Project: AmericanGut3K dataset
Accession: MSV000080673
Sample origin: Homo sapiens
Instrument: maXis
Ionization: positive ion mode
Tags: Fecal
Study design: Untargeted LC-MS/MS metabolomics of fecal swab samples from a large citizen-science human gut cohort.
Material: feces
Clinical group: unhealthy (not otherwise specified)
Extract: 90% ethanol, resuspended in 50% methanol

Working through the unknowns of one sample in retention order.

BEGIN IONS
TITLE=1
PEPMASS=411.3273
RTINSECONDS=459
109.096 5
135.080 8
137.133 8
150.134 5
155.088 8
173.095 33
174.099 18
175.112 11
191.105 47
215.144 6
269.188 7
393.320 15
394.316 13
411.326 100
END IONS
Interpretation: Tentative composition C28H43O2+.

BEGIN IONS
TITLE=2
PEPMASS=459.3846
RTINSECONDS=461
83.084 17
95.083 16
109.102 48
111.114 17
123.116 22 C9H15+
133.100 25 C10H13+
135.117 26 C10H15+
149.133 25 C11H17+
163.148 25 C12H19+
164.152 18
175.147 25 C13H19+
177.163 17 C13H21+
423.362 47 C30H47O+ loss of 2 H2O
441.370 100 C30H49O2+ loss of H2O
END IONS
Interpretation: Likely formula C30H50O3 ([M+H]+, ion C30H51O3+). Confidence 0.81.
Possible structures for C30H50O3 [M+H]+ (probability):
  20S,24S-dihydroxydammer-25-en-3-one, C=C(C)C(O)CCC(C)(O)C1CCC2(C)C1CCC1C3(C)CCC(=O)C(C)(C)C3CCC12C, p=0.06
  24,25-Dihydroxycycloartan-3-one, CC(CCC(O)C(C)(C)O)C1CCC2(C)C3CCC4C(C)(C)C(=O)CCC45CC35CCC12C, p=0.04
  Dihydroniloticin, CC(CC(O)C1OC1(C)C)C1CCC2(C)C3=CCC4C(C)(C)C(O)CCC4(C)C3CCC12C, p=0.04
  something else, p=0.86

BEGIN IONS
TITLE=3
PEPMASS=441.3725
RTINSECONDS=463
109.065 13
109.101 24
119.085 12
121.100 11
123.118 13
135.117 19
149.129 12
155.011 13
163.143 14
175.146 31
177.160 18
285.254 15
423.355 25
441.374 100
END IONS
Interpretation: Ion formula C30H49O2+; adduct and structure open. This scan alone may not settle the call.

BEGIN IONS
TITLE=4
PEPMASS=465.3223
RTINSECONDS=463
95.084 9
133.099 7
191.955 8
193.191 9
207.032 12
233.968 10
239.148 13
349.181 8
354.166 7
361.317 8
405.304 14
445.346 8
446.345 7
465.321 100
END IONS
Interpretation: Tentative composition C27H45O6+. This scan alone may not settle the call.

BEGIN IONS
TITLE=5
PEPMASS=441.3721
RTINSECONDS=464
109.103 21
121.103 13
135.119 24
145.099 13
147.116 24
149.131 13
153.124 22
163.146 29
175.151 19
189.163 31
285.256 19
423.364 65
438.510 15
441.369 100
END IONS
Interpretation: Ion formula C30H49O2+; adduct and structure open.

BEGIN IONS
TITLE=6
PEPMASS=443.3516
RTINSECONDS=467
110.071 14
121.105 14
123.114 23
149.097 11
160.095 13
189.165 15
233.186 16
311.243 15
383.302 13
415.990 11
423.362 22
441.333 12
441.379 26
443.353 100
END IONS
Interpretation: Tentative composition C29H47O3+. Much of the strong signal is not assigned to this ion.

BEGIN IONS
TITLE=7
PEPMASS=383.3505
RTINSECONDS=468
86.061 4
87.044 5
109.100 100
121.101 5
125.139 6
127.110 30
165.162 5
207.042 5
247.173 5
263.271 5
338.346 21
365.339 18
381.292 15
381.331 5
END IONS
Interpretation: Ion formula C24H47O3+; adduct and structure open. This scan alone may not settle the call.

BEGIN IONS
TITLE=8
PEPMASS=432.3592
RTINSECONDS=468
98.983 21
111.109 6
140.152 7
150.066 11 C7H8N3O+
151.074 50
152.079 11
177.115 6
210.997 7
279.232 18 C18H31O2+ loss of C8H15N3
413.342 6
414.348 100 C26H44N3O+ loss of H2O
415.356 54 C26H45N3O+•
430.406 12
432.355 8 precursor
END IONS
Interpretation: Tentative composition C26H46N3O2+. This scan alone may not settle the call. Confidence 0.71.

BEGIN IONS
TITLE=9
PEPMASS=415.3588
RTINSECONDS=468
123.081 4
123.099 3
123.115 6
149.138 4
151.076 100 C9H11O2+
152.081 9
165.097 4
177.091 4
191.102 16
192.116 3
195.225 5
205.119 6
413.294 6
415.355 16 precursor
END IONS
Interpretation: Tentative composition C28H47O2+. This scan alone may not settle the call. Confidence 0.81.

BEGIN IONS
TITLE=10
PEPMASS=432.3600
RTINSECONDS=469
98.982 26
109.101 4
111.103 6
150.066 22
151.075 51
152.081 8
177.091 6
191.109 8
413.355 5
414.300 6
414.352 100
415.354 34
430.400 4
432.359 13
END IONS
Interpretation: Tentative composition C26H46N3O2+. This scan alone may not settle the call.

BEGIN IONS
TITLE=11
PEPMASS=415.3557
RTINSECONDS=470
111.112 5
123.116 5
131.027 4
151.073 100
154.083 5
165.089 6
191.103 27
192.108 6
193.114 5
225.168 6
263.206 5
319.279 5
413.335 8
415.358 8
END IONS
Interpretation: Tentative composition C28H47O2+. This scan alone may not settle the call. Much of the strong signal is not assigned to this ion.

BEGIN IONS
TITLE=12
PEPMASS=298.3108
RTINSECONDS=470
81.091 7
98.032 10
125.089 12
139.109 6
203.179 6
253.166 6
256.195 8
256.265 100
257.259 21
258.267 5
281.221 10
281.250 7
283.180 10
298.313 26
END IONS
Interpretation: Ion formula C19H40NO+; adduct and structure open.

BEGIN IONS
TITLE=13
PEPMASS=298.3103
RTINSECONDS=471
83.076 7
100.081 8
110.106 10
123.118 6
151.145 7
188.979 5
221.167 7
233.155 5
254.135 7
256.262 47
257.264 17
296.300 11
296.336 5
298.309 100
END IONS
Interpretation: Likely formula C19H39NO ([M+H]+, ion C19H40NO+).

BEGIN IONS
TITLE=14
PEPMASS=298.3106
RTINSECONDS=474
84.079 6
85.098 3
102.088 3
102.912 4
125.094 3
145.138 4
169.128 3
180.081 3
219.102 4
219.169 3
256.263 100 C16H34NO+ loss of C3H6
257.265 19
296.301 5
298.311 73 precursor
END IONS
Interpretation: Likely formula C19H39NO ([M+H]+, ion C19H40NO+). This scan alone may not settle the call. Confidence 0.84.
Possible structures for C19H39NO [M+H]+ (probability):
  Hexadecanoic acid propylamide, CCCCCCCCCCCCCCCC(=O)NCCC, p=0.24
  Palmitoylisopropylamide, CCCCCCCCCCCCCCCC(=O)NC(C)C, p=0.05
  something else, p=0.71

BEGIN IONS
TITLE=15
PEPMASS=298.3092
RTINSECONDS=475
95.083 2
109.097 2
116.103 2
163.095 2
252.227 2
253.235 2
256.111 2
256.263 53 C16H34NO+ loss of C3H6
257.261 10
261.772 2
283.022 2
295.299 2
296.293 2
298.311 100 precursor
END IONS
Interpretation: Likely formula C19H39NO ([M+H]+, ion C19H40NO+). Class: Fatty Acyls. This scan alone may not settle the call. Confidence 0.92.

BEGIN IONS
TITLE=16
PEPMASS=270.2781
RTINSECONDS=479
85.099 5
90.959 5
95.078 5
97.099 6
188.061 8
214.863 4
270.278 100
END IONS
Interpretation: Ion formula C17H36NO+; adduct and structure open. This scan alone may not settle the call.

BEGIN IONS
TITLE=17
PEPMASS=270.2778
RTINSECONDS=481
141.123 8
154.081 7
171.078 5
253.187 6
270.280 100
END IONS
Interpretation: Tentative composition C17H36NO+. This scan alone may not settle the call.

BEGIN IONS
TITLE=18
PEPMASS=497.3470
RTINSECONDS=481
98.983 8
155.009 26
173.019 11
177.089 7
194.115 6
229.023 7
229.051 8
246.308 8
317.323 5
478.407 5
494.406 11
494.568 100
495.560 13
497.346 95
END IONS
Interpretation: Tentative composition C28H49O7+. This scan alone may not settle the call. Much of the strong signal is not assigned to this ion.

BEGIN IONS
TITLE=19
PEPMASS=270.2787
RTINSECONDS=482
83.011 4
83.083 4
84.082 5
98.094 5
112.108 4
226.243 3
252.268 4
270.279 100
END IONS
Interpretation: Tentative composition C17H36NO+.

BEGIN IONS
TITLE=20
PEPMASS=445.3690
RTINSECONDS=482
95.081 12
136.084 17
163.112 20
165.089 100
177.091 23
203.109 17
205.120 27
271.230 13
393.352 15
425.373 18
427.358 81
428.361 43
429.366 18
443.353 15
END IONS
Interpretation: Tentative composition C29H49O3+. This scan alone may not settle the call.

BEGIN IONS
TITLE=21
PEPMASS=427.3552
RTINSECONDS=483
103.080 7
130.151 10
137.095 15
153.090 7 C9H13O2+
165.053 10
165.091 100 C10H13O2+
166.090 12
175.110 7
177.068 7
191.108 16
203.112 7
205.135 10
311.247 7
427.361 24 precursor
END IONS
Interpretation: Tentative composition C29H47O2+. Confidence 0.83.

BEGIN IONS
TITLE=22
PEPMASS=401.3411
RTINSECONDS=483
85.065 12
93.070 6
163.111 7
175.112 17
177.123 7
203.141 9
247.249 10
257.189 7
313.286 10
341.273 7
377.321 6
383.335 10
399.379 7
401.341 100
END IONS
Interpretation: Ion formula C27H45O2+; adduct and structure open.

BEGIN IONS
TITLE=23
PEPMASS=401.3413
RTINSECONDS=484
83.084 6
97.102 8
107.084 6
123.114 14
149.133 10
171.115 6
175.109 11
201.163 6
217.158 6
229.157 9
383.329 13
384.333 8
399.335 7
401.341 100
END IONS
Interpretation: Ion formula C27H45O2+; adduct and structure open.

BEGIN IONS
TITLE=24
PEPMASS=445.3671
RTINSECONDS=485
79.051 10
83.086 13 C6H11+
149.101 10
151.076 8 C9H11O2+
164.083 11 C10H12O2+•
165.090 100 C10H13O2+
166.094 17
190.093 8
191.101 13
205.116 22
404.754 8
427.357 79 C29H47O2+ loss of H2O
428.361 64
429.366 8
END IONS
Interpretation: Ion formula C29H49O3+; adduct and structure open. This scan alone may not settle the call. Confidence 0.94.

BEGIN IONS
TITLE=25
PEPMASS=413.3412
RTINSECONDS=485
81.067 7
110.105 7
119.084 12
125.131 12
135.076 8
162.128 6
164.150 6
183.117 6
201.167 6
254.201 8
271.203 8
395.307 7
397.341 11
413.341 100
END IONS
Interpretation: Tentative composition C28H45O2+.

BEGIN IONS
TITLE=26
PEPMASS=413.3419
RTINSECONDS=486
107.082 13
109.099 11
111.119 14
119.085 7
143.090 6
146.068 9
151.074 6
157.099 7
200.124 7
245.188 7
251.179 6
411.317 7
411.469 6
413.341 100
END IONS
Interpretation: Tentative composition C28H45O2+.

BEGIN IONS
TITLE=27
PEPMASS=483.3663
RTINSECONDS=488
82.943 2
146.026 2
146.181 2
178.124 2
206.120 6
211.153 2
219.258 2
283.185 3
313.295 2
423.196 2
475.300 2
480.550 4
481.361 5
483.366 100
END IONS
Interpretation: Tentative composition C26H52NaO6+. This scan alone may not settle the call.

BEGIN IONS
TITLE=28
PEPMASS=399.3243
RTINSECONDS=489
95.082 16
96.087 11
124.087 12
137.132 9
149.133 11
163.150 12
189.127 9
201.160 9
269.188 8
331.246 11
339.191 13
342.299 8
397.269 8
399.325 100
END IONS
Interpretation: Ion formula C27H43O2+; adduct and structure open. This scan alone may not settle the call.

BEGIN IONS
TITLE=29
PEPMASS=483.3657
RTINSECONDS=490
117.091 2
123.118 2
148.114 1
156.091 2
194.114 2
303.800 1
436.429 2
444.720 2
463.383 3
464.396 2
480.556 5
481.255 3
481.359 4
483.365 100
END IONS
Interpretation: Tentative composition C26H52NaO6+. This scan alone may not settle the call.
